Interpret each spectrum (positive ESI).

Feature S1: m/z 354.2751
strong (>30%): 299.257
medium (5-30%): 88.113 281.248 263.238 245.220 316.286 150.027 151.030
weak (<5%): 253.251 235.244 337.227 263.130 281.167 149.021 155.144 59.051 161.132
Small ions: 88.113 C5H14N+. Candidate ion formulas, none certain: C19H36N3O3+ (score 0.31, explains 53%). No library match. tR 1.1 min.

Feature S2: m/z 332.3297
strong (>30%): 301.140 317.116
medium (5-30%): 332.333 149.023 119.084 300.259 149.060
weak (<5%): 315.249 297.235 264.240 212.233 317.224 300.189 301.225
Ion formula C23H42N+; adduct and structure open. This scan alone may not settle the call. Much of the strong signal is not assigned to this ion. tR 1.2 min.

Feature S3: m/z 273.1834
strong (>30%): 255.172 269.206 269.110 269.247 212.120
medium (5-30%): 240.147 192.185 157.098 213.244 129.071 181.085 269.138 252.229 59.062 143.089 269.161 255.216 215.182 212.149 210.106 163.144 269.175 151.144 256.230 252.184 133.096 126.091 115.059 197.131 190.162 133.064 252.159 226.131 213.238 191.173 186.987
Neutral losses: H2O to 255.172. Formula: undetermined. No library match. tR 1.2 min.

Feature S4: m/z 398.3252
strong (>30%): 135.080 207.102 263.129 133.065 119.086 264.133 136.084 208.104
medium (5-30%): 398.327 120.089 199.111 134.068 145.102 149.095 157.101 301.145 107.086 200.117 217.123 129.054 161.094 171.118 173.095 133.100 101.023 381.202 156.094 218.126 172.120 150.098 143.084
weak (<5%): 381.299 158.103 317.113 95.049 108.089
Ion formula probably C23H44NO4+. Estimated probability 0.57. tR 1.2 min.
Peak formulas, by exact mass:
- 95.049 = C6H7O+
- 101.023 = C4H5O3+
- 107.086 = C8H11+
- 119.086 = C9H11+
- 129.054 = C6H9O3+
- 133.065 = C9H9O+
- 133.100 = C10H13+
- 135.080 = C9H11O+
- 145.102 = C11H13+
- 157.101 = C12H13+
- 171.118 = C13H15+
- 173.095 = C12H13O+
- 199.111 = C14H15O+ (loss of C9H29NO3)
- 207.102 = C12H15O3+ (loss of C11H29NO)
- 381.299 = C23H41O4+ (loss of NH3)
- 398.327 = precursor

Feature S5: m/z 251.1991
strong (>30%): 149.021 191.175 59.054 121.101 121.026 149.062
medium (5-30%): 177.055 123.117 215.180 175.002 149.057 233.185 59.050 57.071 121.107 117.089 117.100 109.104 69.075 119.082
Small ions: 123.117 C9H15+, 121.101 C9H13+, 59.050 C3H7O+, 57.071 C4H9+. Formula: undetermined. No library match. tR 1.2 min.

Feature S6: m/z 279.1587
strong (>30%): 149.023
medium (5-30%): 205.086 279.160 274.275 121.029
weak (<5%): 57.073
Tentatively Dibutyl phthalate, CCCCOC(=O)c1ccccc1C(=O)OCCCC or a related isomer (C16H22O4, [M+H]+). Estimated probability 0.52. tR 1.2 min.
Peak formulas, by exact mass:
- 121.029 = C7H5O2+ (loss of C9H18O2)
- 149.023 = C8H5O3+ (loss of C8H18O)
- 205.086 = C12H13O3+ (loss of C4H10O)
- 279.160 = precursor
Candidates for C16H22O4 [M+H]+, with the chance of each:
- 52% Dibutyl phthalate, CCCCOC(=O)c1ccccc1C(=O)OCCCC
- 7% Diisobutyl phthalate, CC(C)COC(=O)c1ccccc1C(=O)OCC(C)C
- 3% 1-O-ethyl 2-O-(2-ethylbutyl) benzene-1,2-dicarboxylate, CCOC(=O)c1ccccc1C(=O)OCC(CC)CC (in silico)
- 38% not listed

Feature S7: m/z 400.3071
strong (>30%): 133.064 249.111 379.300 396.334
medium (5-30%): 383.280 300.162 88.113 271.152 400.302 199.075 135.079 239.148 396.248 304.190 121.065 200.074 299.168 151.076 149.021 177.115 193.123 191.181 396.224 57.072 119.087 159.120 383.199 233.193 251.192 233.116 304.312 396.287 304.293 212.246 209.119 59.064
Ion formula probably C22H42NO5+. The call may need more than this one scan. tR 1.2 min.

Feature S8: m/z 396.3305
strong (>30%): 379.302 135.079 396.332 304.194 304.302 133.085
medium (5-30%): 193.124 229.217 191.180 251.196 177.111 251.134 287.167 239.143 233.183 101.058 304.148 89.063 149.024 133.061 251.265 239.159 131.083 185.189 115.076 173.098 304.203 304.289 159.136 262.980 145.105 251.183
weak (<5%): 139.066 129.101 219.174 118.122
Neutral losses: NH3 to 379.302. Small ions: 115.076 C6H11O2+. Formula: undetermined. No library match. tR 1.2 min.

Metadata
Method: QTOF positive mode
Run type: pooled QC
Data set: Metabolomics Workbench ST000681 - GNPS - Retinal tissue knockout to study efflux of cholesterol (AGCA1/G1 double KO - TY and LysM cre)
